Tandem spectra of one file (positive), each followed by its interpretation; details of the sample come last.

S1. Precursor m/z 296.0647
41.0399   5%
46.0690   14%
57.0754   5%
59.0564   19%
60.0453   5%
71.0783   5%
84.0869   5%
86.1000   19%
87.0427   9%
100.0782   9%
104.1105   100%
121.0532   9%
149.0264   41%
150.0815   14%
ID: Ion formula C8H20KNO6P+; adduct and structure open. This ion alone may not settle the call. Much of the strong signal is not assigned to this ion. Eluted at 6.2 min.

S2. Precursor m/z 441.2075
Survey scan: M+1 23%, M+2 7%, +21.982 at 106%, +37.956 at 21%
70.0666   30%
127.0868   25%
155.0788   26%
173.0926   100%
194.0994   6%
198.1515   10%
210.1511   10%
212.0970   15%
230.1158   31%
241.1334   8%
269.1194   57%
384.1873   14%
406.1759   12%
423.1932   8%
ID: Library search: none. No formula scored well. Losses from the precursor: H2O + NH3 to 406.1759. By mass alone: 70.0666 C4H8N+. Eluted at 6.2 min.

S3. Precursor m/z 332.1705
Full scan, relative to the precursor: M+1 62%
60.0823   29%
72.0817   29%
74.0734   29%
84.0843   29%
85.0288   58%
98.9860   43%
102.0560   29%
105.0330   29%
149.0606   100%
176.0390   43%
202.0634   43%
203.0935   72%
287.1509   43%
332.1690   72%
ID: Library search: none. No formula scored well. Losses from the precursor: CH3NO to 287.1509. By mass alone: 102.0560 C4H8NO2+, 74.0734 C2H8N3+, 72.0817 C4H10N+, 60.0823 C3H10N+. Eluted at 6.2 min.

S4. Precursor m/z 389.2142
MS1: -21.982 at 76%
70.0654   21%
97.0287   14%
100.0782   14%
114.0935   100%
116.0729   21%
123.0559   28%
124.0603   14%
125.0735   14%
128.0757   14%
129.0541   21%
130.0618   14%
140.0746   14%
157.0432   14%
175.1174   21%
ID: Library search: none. No formula scored well. By mass alone: 125.0735 C6H9N2O+, 116.0729 C5H10NO2+, 114.0935 C6H12NO+, 70.0654 C4H8N+. Eluted at 6.2 min.

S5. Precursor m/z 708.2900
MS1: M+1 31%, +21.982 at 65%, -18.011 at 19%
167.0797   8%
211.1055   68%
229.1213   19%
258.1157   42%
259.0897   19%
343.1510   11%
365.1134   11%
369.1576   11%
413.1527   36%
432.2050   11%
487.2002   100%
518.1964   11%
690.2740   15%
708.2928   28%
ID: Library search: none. No formula scored well. Eluted at 6.2 min.

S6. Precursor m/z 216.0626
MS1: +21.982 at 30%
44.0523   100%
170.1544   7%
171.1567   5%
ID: Tentative composition C5H15NO6P+. This spectrum alone may not be enough to confirm it. Much of the strong signal is not assigned to this ion. Eluted at 6.2 min.

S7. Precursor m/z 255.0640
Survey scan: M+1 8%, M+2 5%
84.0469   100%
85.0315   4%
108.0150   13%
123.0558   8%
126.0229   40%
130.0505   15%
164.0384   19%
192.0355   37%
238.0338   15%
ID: Ion formula C7H15N2O6S+; adduct and structure open. Eluted at 6.2 min.

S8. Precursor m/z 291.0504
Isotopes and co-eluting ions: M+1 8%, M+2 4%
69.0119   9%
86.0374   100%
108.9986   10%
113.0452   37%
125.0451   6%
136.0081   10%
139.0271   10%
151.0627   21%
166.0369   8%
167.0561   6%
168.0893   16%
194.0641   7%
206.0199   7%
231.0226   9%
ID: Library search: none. Tentative formulas, best first: C8H17N2NaO4PS+, score 0.40. Eluted at 6.2 min.

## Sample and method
Species: Haliotis discus hannai
Mass spectrometer: ABI Sciex 5600 TripleTOF
Material: hepatopancreas
Method: positive ion mode, HILIC
Treatment: 31 °C acute heat for 3 hours
Acclimation: 30 °C for 62 days
Run details: chromatography: HILIC; Acquity UPLC BEH Amide (100 x 2.1mm, 1.7µm); heat exposure: group H exposure to 31°C for 3hours
Project: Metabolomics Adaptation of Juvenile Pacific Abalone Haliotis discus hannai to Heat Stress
